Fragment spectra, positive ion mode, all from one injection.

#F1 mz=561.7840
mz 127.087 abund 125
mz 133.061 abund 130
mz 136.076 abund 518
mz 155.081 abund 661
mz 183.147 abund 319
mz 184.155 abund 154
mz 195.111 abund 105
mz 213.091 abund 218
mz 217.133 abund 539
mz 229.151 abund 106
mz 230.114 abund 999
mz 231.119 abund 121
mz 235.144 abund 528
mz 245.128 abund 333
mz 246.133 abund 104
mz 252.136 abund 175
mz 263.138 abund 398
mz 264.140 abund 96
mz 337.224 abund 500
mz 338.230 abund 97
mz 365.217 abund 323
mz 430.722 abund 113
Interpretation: Fragments with one fitting formula: 136.076 C8H10NO+. Commonly read as 136.076 (tyrosine immonium), though other structures fit. No confident formula. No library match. Elutes at 285 s.

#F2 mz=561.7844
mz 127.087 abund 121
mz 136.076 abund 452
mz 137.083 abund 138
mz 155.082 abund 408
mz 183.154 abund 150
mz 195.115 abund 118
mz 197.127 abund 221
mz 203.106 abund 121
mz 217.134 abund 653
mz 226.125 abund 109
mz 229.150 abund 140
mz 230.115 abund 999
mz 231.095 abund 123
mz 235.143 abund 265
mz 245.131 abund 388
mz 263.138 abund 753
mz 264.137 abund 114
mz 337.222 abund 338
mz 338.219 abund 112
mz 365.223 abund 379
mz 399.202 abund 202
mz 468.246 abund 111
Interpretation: Fragments with one fitting formula: 136.076 C8H10NO+, 127.087 C6H11N2O+. Commonly read as 136.076 (tyrosine immonium), though other structures fit. No confident formula. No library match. Elutes at 287 s.

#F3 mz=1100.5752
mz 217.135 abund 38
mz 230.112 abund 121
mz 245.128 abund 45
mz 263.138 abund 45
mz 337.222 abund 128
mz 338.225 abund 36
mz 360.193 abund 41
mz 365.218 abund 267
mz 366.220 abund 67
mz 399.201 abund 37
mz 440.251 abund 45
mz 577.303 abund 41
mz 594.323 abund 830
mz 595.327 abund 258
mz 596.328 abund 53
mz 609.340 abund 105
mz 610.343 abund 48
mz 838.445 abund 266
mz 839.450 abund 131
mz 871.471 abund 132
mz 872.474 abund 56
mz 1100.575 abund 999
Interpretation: The ion is C55H78N11O13+. Class: Carboxylic acids and derivatives. (p = 0.98). Elutes at 283 s.
Peaks:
- m/z 263.138 C14H19N2O3+
- m/z 1100.575 C55H78N11O13+ (precursor)

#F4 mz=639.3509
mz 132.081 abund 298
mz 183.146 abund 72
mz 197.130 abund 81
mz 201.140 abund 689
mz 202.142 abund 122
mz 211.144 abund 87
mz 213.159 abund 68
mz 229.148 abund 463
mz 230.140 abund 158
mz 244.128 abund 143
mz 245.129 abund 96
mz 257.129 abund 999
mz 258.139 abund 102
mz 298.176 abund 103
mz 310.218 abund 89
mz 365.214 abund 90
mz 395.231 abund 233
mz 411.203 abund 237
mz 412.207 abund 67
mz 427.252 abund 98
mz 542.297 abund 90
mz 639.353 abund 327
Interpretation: Likely formula C33H46N6O7 ([M+H]+, ion C33H47N6O7+). (p = 0.88). Elutes at 275 s.
Peaks:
- m/z 132.081 C9H10N+
- m/z 211.144 C11H19N2O2+
- m/z 213.159 C11H21N2O2+
- m/z 230.140 C12H16N5+
- m/z 244.128 C10H18N3O4+
- m/z 258.139 C6H20N5O6+
- m/z 310.218 C14H32NO6+
- m/z 395.231 C24H31N2O3+
- m/z 411.203 C22H27N4O4+
- m/z 427.252 C20H35N4O6+
- m/z 542.297 C28H40N5O6+ (C5H7NO lost)
- m/z 639.353 C33H47N6O7+ (precursor)

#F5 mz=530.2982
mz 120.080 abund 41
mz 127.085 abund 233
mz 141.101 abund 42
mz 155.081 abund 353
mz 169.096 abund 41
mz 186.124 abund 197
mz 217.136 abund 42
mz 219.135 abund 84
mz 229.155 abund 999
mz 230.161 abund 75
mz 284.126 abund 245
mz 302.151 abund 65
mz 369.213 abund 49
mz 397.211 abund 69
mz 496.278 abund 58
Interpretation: Tentatively CCC(C)C(NC(=O)C1CCCN1C(=O)C(Cc1ccccc1)NC(=O)C1CCCN1C(=O)CN)C(=O)O or a related isomer (C27H39N5O6, [M+H]+). (p = 0.52). Elutes at 271 s.
Peaks:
- m/z 120.080 C8H10N+
- m/z 127.085 C6H11N2O+
- m/z 141.101 C7H13N2O+
- m/z 155.081 C7H11N2O2+
- m/z 169.096 C8H13N2O2+
- m/z 186.124 C8H16N3O2+
- m/z 229.155 C11H21N2O3+
- m/z 284.126 C17H18NO3+
- m/z 302.151 C16H20N3O3+
- m/z 397.211 C23H29N2O4+ (C4H11N3O2 lost)
Possible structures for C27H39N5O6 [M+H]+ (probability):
- CCC(C)C(NC(=O)C1CCCN1C(=O)C(Cc1ccccc1)NC(=O)C1CCCN1C(=O)CN)C(=O)O (29%)
- CC(C)CC(NC(=O)C1CCCN1C(=O)C(Cc1ccccc1)NC(=O)C1CCCN1C(=O)CN)C(=O)O (17%)
- not listed (54%)

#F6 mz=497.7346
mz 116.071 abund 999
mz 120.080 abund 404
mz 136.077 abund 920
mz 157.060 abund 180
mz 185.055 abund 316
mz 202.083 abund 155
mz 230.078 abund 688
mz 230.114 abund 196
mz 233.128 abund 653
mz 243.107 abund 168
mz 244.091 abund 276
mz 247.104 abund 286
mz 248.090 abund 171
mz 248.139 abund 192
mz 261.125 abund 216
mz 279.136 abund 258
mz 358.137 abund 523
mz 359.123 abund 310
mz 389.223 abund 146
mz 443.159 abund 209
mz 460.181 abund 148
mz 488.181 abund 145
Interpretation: Fragments with one fitting formula: 120.080 C8H10N+, 116.071 C5H10NO2+. Commonly read as 120.080 (phenylalanine immonium), though other structures fit. No confident formula. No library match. Elutes at 273 s.

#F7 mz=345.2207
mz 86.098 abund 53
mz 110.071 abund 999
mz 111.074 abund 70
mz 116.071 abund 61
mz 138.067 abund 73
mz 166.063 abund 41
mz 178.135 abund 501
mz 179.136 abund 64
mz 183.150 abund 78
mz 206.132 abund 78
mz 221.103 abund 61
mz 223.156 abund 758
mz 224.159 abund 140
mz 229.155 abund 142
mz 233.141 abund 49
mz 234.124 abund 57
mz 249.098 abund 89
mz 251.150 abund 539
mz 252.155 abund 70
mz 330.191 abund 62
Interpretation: Likely magnesium adduct ion: MgC13H34N2O5Na+. (p = 0.51). Elutes at 261 s.

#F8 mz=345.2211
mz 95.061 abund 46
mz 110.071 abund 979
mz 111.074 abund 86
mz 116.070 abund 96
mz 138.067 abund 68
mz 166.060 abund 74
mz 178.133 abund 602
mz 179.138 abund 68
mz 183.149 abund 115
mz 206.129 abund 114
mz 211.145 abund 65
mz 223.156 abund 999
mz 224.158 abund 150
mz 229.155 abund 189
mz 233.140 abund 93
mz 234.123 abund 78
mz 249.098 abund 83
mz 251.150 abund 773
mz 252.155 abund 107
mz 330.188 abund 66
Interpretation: Likely magnesium adduct ion: MgC13H34N2O5Na+. (p = 0.51). Elutes at 264 s.

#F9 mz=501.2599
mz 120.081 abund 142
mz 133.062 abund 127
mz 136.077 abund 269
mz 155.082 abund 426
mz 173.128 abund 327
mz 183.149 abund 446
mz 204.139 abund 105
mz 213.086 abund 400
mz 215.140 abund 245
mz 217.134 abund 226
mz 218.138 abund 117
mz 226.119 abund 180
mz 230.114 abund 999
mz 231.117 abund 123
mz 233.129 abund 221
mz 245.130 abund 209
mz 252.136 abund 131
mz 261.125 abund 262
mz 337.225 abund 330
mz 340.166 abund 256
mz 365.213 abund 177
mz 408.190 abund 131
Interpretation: Fragments with one fitting formula: 120.081 C8H10N+. No confident formula. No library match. Elutes at 270 s.

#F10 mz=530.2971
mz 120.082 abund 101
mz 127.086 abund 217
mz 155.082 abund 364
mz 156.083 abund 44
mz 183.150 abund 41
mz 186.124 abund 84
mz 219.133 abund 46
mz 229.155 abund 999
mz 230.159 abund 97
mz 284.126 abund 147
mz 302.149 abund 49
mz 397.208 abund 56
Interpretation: Tentatively CCC(C)C(NC(=O)C1CCCN1C(=O)C(Cc1ccccc1)NC(=O)C1CCCN1C(=O)CN)C(=O)O or a related isomer (C27H39N5O6, [M+H]+). (p = 0.51). Elutes at 274 s.
Peaks:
- m/z 127.086 C6H11N2O+
- m/z 219.133 C9H19N2O4+
- m/z 229.155 C11H21N2O3+
- m/z 284.126 C17H18NO3+
- m/z 302.149 C16H20N3O3+
Possible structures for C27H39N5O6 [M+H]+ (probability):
- CCC(C)C(NC(=O)C1CCCN1C(=O)C(Cc1ccccc1)NC(=O)C1CCCN1C(=O)CN)C(=O)O (29%)
- CC(C)CC(NC(=O)C1CCCN1C(=O)C(Cc1ccccc1)NC(=O)C1CCCN1C(=O)CN)C(=O)O (17%)
- not listed (54%)

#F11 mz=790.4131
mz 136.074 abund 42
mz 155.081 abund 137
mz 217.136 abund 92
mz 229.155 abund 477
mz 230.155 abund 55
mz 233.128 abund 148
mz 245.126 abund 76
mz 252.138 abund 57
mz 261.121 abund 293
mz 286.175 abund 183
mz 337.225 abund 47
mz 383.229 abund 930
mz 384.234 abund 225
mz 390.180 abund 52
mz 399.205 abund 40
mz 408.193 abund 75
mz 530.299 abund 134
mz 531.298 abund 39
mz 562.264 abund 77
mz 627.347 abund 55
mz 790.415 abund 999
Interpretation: [M+H]+ of C41H55N7O9; probably CCC(C)C(NC(=O)C1CCCN1C(=O)CNC(=O)C1CCCN1C(=O)C(Cc1ccccc1)NC(=O)C1CCCN1C(=O)C(N)Cc1ccc(O)cc1)C(=O)O or a near isomer. (p = 0.71). Elutes at 285 s.
Peaks:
- m/z 136.074 C8H10NO+
- m/z 155.081 C7H11N2O2+
- m/z 229.155 C11H21N2O3+
- m/z 233.128 C13H17N2O2+
- m/z 245.126 C14H17N2O2+
- m/z 252.138 C17H18NO+
- m/z 261.121 C14H17N2O3+
- m/z 337.225 C22H29N2O+
- m/z 390.180 C23H24N3O3+
- m/z 790.415 C41H56N7O9+ (precursor)
Possible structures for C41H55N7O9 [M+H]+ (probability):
- CCC(C)C(NC(=O)C1CCCN1C(=O)CNC(=O)C1CCCN1C(=O)C(Cc1ccccc1)NC(=O)C1CCCN1C(=O)C(N)Cc1ccc(O)cc1)C(=O)O (71%)
- not listed (29%)

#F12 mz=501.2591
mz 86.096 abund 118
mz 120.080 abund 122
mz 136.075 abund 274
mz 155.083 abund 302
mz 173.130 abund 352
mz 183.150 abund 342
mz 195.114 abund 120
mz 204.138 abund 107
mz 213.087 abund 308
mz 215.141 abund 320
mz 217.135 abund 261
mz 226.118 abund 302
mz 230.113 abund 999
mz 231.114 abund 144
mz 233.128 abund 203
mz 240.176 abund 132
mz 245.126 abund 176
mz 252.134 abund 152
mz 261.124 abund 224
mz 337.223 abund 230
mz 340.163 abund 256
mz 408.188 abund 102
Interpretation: Fragments with one fitting formula: 120.080 C8H10N+, 86.096 C5H12N+. No confident formula. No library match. Elutes at 272 s.

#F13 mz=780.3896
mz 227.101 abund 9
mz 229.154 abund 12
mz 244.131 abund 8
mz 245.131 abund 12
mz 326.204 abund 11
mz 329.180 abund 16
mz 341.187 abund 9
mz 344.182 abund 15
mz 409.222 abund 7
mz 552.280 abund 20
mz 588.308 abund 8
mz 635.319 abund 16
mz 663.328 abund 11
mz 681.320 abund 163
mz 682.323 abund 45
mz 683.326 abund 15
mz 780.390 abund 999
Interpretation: Likely formula C37H55N7O10 ([M+Na]+, ion C37H55N7NaO10+). Another ion of the same compound would help confirm this. (p = 0.82). Elutes at 261 s.

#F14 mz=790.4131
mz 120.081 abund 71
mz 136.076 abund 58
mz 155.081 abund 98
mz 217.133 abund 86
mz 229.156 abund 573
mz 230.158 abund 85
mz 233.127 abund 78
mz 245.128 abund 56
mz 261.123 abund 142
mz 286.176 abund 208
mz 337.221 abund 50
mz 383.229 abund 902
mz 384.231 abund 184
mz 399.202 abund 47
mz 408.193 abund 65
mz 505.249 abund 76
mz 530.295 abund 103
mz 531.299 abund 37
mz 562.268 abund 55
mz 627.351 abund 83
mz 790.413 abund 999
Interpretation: [M+H]+ of C41H55N7O9; probably CCC(C)C(NC(=O)C1CCCN1C(=O)CNC(=O)C1CCCN1C(=O)C(Cc1ccccc1)NC(=O)C1CCCN1C(=O)C(N)Cc1ccc(O)cc1)C(=O)O or a near isomer. (p = 0.71). Elutes at 286 s.
Peaks:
- m/z 120.081 C8H10N+
- m/z 155.081 C7H11N2O2+
- m/z 217.133 C13H17N2O+
- m/z 233.127 C13H17N2O2+
- m/z 245.128 C14H17N2O2+
- m/z 261.123 C14H17N2O3+
- m/z 790.413 C41H56N7O9+ (precursor)
Possible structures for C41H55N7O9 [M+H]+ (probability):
- CCC(C)C(NC(=O)C1CCCN1C(=O)CNC(=O)C1CCCN1C(=O)C(Cc1ccccc1)NC(=O)C1CCCN1C(=O)C(N)Cc1ccc(O)cc1)C(=O)O (71%)
- not listed (29%)

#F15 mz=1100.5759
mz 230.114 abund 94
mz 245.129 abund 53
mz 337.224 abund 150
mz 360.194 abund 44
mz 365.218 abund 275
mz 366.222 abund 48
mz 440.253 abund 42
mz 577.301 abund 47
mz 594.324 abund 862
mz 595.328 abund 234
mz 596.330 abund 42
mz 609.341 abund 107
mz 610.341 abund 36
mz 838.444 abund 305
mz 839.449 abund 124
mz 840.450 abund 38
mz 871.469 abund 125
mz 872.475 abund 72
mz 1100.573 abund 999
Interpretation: The ion is C55H78N11O13+. (p = 0.98). Elutes at 282 s.

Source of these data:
Organism or sample type: Staphylococcus aureus
Mass spectrometer: impact
Study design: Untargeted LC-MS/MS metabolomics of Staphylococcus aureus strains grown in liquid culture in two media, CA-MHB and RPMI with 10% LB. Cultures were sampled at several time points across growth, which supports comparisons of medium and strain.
This injection: time: 1.5 h; method: positive polarity, MS2; strain: TCH1516; medium: RPMI + 10% LB
Data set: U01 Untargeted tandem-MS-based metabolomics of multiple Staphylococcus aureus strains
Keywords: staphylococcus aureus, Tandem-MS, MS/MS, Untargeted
